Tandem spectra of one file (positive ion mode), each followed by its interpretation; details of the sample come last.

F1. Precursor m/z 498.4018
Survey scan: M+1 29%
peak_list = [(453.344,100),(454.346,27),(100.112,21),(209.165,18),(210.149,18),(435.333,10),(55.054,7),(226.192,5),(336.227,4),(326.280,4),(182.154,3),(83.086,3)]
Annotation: Losses from the precursor: C2H7N to 453.344. Fragments with one fitting formula: 100.112 C6H14N+, 55.054 C4H7+. RT 30.3 min. CE 53.

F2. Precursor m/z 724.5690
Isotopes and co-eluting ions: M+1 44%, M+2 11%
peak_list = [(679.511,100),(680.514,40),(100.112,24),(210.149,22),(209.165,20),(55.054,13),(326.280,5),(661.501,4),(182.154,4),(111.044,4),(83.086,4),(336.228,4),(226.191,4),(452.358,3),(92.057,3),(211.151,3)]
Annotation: Losses from the precursor: C2H7N to 679.511. Fragments with one fitting formula: 100.112 C6H14N+, 55.054 C4H7+. RT 30.3 min. CE 53.

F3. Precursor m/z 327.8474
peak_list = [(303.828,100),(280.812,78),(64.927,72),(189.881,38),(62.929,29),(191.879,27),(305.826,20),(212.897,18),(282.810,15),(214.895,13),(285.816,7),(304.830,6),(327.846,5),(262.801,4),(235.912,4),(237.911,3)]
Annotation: Likely inorganic or metal-containing ion. RT 30.3 min. CE 53.

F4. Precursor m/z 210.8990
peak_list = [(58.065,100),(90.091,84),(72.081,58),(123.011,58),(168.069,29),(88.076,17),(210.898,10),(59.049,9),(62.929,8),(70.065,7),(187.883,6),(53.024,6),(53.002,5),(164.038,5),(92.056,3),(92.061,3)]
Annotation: Unassigned. RT 30.4 min. CE 53.

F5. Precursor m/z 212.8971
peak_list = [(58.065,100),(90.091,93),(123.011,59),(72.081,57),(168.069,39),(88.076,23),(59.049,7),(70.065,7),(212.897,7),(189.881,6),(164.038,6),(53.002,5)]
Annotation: Not annotated. The spectrum may be mixed. RT 30.4 min. CE 53.

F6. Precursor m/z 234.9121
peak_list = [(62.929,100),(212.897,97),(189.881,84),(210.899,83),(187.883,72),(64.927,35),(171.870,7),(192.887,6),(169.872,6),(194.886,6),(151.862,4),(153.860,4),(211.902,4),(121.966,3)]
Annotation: Likely inorganic or metal-containing ion. The spectrum may be mixed. RT 30.3 min. CE 53.

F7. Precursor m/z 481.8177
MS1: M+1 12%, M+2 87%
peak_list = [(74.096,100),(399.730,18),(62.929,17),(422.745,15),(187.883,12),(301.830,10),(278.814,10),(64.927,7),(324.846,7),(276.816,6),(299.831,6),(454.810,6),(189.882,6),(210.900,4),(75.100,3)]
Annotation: Likely inorganic or metal-containing ion. RT 30.3 min. CE 53.

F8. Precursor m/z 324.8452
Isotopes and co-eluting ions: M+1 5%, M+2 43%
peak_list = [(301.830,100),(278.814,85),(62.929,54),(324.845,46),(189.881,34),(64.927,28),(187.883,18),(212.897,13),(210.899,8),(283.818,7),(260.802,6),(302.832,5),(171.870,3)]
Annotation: Likely inorganic or metal-containing ion. RT 30.3 min. CE 53.

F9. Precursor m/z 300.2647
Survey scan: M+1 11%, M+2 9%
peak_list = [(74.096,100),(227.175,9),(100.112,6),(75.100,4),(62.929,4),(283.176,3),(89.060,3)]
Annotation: Candidate ion formulas, none certain: C16H34N3O2+ (47% of fragment height). Fragments with one fitting formula: 100.112 C6H14N+, 74.096 C4H12N+. RT 30.4 min. CE 53.

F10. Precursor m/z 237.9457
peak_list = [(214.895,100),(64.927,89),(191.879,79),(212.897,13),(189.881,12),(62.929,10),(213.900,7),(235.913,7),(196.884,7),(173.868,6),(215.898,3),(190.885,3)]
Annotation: Likely inorganic or metal-containing ion. The spectrum may be mixed. RT 30.3 min. CE 53.

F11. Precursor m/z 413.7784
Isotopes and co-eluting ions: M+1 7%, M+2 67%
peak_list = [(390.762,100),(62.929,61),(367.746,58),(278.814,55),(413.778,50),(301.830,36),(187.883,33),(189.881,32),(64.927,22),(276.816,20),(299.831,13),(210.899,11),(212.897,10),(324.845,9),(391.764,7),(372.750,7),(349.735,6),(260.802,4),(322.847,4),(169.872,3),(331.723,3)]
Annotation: Likely inorganic or metal-containing ion. RT 30.3 min. CE 53.

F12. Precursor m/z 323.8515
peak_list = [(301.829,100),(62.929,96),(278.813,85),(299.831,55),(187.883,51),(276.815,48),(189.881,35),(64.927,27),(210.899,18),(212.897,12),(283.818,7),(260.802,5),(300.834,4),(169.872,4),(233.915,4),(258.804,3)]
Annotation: Likely inorganic or metal-containing ion. RT 30.3 min. CE 53.

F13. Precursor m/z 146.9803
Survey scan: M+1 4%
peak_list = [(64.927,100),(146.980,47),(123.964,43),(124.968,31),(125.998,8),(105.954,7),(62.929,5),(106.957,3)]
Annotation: Likely inorganic or metal-containing ion. RT 30.4 min. CE 53.

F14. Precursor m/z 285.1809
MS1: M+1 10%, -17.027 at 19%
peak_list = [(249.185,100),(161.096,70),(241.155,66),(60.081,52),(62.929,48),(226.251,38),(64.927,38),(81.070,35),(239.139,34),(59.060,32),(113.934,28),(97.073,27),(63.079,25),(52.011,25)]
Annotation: Losses from the precursor: C2H6O to 239.139. Fragments with one fitting formula: 81.070 C6H9+, 60.081 C3H10N+, 59.060 C2H7N2+. RT 30.3 min. CE 53.

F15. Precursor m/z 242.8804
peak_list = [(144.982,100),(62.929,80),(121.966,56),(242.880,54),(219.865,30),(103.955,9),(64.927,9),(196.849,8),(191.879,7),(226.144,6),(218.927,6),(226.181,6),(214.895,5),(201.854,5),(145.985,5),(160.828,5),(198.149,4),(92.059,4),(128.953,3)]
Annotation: Likely inorganic or metal-containing ion. RT 30.3 min. CE 53.

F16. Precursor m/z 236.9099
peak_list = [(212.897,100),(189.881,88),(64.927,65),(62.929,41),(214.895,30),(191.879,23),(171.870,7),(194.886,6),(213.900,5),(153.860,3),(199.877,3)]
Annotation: Likely inorganic or metal-containing ion. The spectrum may be mixed. RT 30.3 min. CE 53.

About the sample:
Instrument: Thermo Q Exactive Orbitrap
This injection: run type: pooled QC; method: MS/MS positive mode; chromatography: HILIC; SeQuant ZIC-pHILIC (150 x 4.2 mm, 5 um); material: Cultured cells
Study: Chemoresistant Cancer Cell Lines are Characterized by Migratory, Amino Acid Metabolism, Protein Catabolism and IFN1 Signalling Perturbations
